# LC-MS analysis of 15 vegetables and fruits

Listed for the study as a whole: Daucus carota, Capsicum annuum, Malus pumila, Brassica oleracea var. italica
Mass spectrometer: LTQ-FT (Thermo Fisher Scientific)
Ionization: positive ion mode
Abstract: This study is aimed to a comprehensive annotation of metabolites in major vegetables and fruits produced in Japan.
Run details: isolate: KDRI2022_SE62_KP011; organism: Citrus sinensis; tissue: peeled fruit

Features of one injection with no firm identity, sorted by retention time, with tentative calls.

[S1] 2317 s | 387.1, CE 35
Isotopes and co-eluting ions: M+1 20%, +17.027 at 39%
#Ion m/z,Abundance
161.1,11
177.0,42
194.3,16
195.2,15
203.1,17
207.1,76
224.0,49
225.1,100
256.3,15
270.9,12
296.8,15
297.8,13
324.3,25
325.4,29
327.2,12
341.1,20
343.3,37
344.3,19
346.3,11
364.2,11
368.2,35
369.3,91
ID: Ion formula probably C16H19O11+. The call may need more than this one scan.

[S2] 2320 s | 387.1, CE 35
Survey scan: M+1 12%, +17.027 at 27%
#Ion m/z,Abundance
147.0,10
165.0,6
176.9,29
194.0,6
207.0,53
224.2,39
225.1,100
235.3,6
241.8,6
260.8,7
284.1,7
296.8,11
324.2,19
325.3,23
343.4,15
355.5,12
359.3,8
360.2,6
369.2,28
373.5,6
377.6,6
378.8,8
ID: Ion formula probably C16H19O11+. The call may need more than this one scan.

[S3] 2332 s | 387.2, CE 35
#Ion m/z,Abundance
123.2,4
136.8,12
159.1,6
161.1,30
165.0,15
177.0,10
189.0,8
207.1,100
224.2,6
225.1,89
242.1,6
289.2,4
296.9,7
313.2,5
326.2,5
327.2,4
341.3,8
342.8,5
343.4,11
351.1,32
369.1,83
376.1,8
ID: Ion formula probably C19H31O8+. The call may need more than this one scan. The spectrum may be mixed.

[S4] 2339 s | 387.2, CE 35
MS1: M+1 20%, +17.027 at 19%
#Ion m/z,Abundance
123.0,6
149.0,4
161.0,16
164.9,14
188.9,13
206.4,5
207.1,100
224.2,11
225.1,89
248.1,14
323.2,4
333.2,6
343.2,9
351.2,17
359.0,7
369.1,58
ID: Ion formula probably C19H31O8+. The call may need more than this one scan.

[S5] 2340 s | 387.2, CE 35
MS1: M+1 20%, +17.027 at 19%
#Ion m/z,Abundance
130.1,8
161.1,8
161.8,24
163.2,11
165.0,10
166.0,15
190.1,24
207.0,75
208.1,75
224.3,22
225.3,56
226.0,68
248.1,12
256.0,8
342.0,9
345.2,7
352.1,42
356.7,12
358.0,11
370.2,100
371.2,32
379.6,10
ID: Ion formula probably C19H31O8+. The call may need more than this one scan.

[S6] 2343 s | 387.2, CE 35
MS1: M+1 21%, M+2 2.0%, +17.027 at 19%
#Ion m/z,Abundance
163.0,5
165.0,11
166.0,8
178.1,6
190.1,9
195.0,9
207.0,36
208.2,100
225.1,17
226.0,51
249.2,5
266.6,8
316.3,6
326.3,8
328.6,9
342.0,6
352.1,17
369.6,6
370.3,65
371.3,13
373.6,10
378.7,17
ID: Ion formula probably C19H31O8+. The call may need more than this one scan.

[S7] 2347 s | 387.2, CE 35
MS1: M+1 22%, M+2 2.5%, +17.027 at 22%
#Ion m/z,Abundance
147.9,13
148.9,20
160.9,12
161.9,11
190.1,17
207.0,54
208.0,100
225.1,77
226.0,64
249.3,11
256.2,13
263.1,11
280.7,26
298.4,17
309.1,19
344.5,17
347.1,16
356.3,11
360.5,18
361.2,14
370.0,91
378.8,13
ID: Ion formula probably C19H31O8+. The call may need more than this one scan.

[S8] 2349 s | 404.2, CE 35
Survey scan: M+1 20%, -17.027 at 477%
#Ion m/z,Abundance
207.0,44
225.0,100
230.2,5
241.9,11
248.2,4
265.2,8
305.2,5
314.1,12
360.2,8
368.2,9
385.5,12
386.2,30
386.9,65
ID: Ion formula probably C19H34NO8+. The call may need more than this one scan.

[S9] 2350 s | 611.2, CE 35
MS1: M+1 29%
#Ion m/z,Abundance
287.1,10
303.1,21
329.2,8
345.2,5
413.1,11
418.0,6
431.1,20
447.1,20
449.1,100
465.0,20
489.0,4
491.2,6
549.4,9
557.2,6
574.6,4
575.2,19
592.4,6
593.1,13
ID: Ion formula probably C28H35O15+. The call may need more than this one scan. (p = 0.72)

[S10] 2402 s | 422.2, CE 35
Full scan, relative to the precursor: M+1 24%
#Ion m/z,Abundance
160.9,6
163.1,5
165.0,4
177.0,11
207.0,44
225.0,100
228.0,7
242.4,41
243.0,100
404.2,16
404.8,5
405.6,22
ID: Ion formula probably C18H32NO10+. The call may need more than this one scan.

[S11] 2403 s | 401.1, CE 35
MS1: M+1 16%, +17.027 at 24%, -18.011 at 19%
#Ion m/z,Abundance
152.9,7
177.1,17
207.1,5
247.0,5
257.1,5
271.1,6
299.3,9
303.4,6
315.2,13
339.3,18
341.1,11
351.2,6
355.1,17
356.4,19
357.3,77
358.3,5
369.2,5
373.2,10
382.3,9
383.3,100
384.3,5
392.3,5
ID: Ion formula probably C17H21O11+. The call may need more than this one scan.

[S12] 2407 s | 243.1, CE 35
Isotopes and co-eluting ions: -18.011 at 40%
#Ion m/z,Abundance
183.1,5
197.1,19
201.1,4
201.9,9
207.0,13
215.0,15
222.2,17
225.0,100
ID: Ion formula probably C12H19O5+. The call may need more than this one scan.

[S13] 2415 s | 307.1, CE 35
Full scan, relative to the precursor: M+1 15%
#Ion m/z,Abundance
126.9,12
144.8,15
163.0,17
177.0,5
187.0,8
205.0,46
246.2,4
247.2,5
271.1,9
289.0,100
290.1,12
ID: Ion formula probably C12H19O9+. The call may need more than this one scan.

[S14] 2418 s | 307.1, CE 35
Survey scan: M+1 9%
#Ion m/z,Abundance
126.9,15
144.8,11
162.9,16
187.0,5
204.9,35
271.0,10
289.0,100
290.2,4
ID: Ion formula probably C12H19O9+. The call may need more than this one scan.

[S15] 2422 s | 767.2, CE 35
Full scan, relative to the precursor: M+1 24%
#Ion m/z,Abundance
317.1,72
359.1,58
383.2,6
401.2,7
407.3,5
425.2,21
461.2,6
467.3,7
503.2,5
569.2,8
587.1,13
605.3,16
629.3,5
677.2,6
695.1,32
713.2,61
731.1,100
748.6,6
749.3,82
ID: Ion formula probably C34H39O20+. The call may need more than this one scan.

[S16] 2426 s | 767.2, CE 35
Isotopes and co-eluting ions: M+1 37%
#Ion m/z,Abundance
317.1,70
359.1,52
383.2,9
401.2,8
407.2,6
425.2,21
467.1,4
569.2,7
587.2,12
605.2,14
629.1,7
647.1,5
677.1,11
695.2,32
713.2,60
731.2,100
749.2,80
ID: Ion formula probably C34H39O20+. The call may need more than this one scan.

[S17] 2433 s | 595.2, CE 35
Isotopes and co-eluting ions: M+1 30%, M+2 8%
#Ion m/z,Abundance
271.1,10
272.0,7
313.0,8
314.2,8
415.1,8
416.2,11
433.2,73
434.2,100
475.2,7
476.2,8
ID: Ion formula probably C27H31O15+. The call may need more than this one scan.

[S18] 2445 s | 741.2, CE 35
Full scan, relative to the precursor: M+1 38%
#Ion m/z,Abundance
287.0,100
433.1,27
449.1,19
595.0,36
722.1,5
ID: Ion formula probably C33H41O19+. The call may need more than this one scan. (p = 0.69).
Candidates for C33H40O19 [M+H]+, with the chance of each: Kaempferol-3-Glucoside-2''-Rhamnoside-7-Rhamnoside, CC1OC(Oc2cc(O)c3c(=O)c(OC4OC(CO)C(O)C(O)C4OC4OC(C)C(O)C(O)C4O)c(-c4ccc(O)cc4)oc3c2)C(O)C(O)C1O 16% | CC1OC(Oc2c(-c3ccc(O)cc3)oc3cc(OC4OC(CO)C(O)C(O)C4OC4OC(C)C(O)C(O)C4O)cc(O)c3c2=O)C(O)C(O)C1O 8% | CC1OC(Oc2cc(O)c3c(=O)c(OC4OC(C)C(O)C(O)C4OC4OC(CO)C(O)C(O)C4O)c(-c4ccc(O)cc4)oc3c2)C(O)C(O)C1O 6% | CC1OC(Oc2cc(O)c3c(=O)c(OC4OC(C)C(OC5OC(CO)C(O)C(O)C5O)C(O)C4O)c(-c4ccc(O)cc4)oc3c2)C(O)C(O)C1O 5% | Grosvenorine, CC1OC(Oc2c(-c3ccc(O)cc3)oc3cc(OC4OC(C)C(O)C(O)C4OC4OC(CO)C(O)C(O)C4O)cc(O)c3c2=O)C(O)C(O)C1O 4% | something else 61%

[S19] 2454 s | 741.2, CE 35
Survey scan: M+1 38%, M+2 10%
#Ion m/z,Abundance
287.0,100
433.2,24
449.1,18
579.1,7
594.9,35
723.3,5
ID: Ion formula probably C33H41O19+. The call may need more than this one scan.

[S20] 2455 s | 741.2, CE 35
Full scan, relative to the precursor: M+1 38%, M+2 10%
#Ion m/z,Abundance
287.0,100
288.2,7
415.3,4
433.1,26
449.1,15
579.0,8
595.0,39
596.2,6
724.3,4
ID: Ion formula probably C33H41O19+. The call may need more than this one scan.

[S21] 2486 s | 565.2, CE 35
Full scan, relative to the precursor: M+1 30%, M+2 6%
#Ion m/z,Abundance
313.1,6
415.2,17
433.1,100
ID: Ion formula probably C26H29O14+. The call may need more than this one scan. (p = 0.83).
Candidates for C26H28O14 [M+H]+, with the chance of each: Isovitexin 2''-O-arabinoside, O=c1cc(-c2ccc(O)cc2)oc2cc(O)c(C3OC(CO)C(O)C(O)C3OC3OCC(O)C(O)C3O)c(O)c12 7% | O=c1cc(-c2ccc(O)cc2)oc2c(C3OC(CO)C(O)C(O)C3OC3OCC(O)C(O)C3O)c(O)cc(O)c12 4% | O=c1cc(-c2ccc(O)cc2)oc2c(C3OC(CO)C(O)C(O)C3OC3OC(CO)C(O)C3O)c(O)cc(O)c12 3% | something else 86%

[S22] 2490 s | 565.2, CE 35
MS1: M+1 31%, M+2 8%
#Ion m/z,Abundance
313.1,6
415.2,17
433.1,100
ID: Ion formula probably C26H29O14+. The call may need more than this one scan. (p = 0.83).
Candidates for C26H28O14 [M+H]+, with the chance of each: Isovitexin 2''-O-arabinoside, O=c1cc(-c2ccc(O)cc2)oc2cc(O)c(C3OC(CO)C(O)C(O)C3OC3OCC(O)C(O)C3O)c(O)c12 7% | O=c1cc(-c2ccc(O)cc2)oc2c(C3OC(CO)C(O)C(O)C3OC3OCC(O)C(O)C3O)c(O)cc(O)c12 4% | O=c1cc(-c2ccc(O)cc2)oc2c(C3OC(CO)C(O)C(O)C3OC3OC(CO)C(O)C3O)c(O)cc(O)c12 3% | something else 86%
